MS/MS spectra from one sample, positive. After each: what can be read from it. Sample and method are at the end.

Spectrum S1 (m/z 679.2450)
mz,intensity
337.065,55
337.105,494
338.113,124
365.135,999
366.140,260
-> Best ion formula, uncertain: C35H35N8O5S+. A better scan would help confirm this. (p = 0.65). Elutes at 0.7 min.
Chance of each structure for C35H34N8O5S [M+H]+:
  [C-]#[N+]C(=Cc1cc2c(s1)-c1ccc(N(C)CCOC(=O)NCc3ccc(COc4nc(N)nc5nc[nH]c45)cc3)cc1C2(C)C)C(=O)OC (0.17)
  COC(=O)C(C#N)=Cc1cc2c(s1)-c1ccc(N(C)CCOC(=O)NCc3ccc(COc4nc(N)nc5nc[nH]c45)cc3)cc1C2(C)C (0.07)
  other (0.76)

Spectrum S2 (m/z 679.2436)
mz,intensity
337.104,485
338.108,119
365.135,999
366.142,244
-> Best ion formula, uncertain: C35H35N8O5S+. A better scan would help confirm this. (p = 0.70). Elutes at 0.9 min.
Chance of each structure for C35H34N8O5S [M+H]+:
  [C-]#[N+]C(=Cc1cc2c(s1)-c1ccc(N(C)CCOC(=O)NCc3ccc(COc4nc(N)nc5nc[nH]c45)cc3)cc1C2(C)C)C(=O)OC (0.19)
  COC(=O)C(C#N)=Cc1cc2c(s1)-c1ccc(N(C)CCOC(=O)NCc3ccc(COc4nc(N)nc5nc[nH]c45)cc3)cc1C2(C)C (0.10)
  other (0.71)

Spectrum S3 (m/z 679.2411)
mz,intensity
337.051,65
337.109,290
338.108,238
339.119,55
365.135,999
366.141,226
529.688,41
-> Best ion formula, uncertain: C35H35N8O5S+. A better scan would help confirm this. (p = 0.72). Elutes at 1.0 min.
Chance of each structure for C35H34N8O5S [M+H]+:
  [C-]#[N+]C(=Cc1cc2c(s1)-c1ccc(N(C)CCOC(=O)NCc3ccc(COc4nc(N)nc5nc[nH]c45)cc3)cc1C2(C)C)C(=O)OC (0.19)
  COC(=O)C(C#N)=Cc1cc2c(s1)-c1ccc(N(C)CCOC(=O)NCc3ccc(COc4nc(N)nc5nc[nH]c45)cc3)cc1C2(C)C (0.10)
  other (0.71)
Annotated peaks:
  m/z 338.108 C17H16N5OS+

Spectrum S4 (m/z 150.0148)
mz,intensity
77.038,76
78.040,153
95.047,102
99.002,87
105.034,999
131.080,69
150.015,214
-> Unassigned. Elutes at 1.2 min.

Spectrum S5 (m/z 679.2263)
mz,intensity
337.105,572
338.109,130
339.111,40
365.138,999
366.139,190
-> Tentative formulas, best first: C36H36N2NaO10+ (score 0.15, explains 66%). Elutes at 1.3 min.

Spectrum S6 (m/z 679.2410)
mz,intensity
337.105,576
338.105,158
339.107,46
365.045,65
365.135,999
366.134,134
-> Best ion formula, uncertain: C35H35N8O5S+. A better scan would help confirm this. (p = 0.69). Elutes at 1.5 min.
Chance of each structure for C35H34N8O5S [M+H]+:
  [C-]#[N+]C(=Cc1cc2c(s1)-c1ccc(N(C)CCOC(=O)NCc3ccc(COc4nc(N)nc5nc[nH]c45)cc3)cc1C2(C)C)C(=O)OC (0.19)
  COC(=O)C(C#N)=Cc1cc2c(s1)-c1ccc(N(C)CCOC(=O)NCc3ccc(COc4nc(N)nc5nc[nH]c45)cc3)cc1C2(C)C (0.07)
  other (0.74)

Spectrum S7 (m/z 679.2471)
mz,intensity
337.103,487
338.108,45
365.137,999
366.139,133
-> Best ion formula, uncertain: C35H35N8O5S+. A better scan would help confirm this. (p = 0.67). Elutes at 1.6 min.
Chance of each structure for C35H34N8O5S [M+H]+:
  [C-]#[N+]C(=Cc1cc2c(s1)-c1ccc(N(C)CCOC(=O)NCc3ccc(COc4nc(N)nc5nc[nH]c45)cc3)cc1C2(C)C)C(=O)OC (0.19)
  COC(=O)C(C#N)=Cc1cc2c(s1)-c1ccc(N(C)CCOC(=O)NCc3ccc(COc4nc(N)nc5nc[nH]c45)cc3)cc1C2(C)C (0.07)
  other (0.74)

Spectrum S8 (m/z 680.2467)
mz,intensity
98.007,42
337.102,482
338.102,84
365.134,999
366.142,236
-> Best ion formula, uncertain: C35H35N8O5S+. The selected precursor is its M+1 isotope peak. (p = 0.62). Elutes at 1.8 min.

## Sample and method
Mass spectrometer: maXis
Study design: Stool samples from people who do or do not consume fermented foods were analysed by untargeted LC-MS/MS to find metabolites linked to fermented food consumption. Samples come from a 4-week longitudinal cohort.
Sample: run type: blank
Dataset: Danone fermentation study
Tags: fecal, fermentation, fermented foods
Accession: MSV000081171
